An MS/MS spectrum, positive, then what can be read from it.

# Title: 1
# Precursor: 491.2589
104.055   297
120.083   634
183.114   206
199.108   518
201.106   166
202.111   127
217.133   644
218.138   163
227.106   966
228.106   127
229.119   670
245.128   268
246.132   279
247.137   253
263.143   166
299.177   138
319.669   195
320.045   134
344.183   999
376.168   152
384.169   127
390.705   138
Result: Ion formula probably C23H35N6O6+. Possibly formed in the source. RT 2.6 min.
Peak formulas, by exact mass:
183.114 C9H15N2O2+
199.108 C9H15N2O3+
217.133 C13H17N2O+
245.128 C14H17N2O2+
247.137 C9H19N4O4+
263.143 C19H19O+
299.177 C18H23N2O2+
376.168 C22H22N3O3+

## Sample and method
Sample origin: Pseudomonas aeruginosa
Acquired on: microTOF LC
Sample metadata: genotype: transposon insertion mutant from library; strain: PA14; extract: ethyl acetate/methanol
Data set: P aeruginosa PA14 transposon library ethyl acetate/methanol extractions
Tags: proteomics
Repository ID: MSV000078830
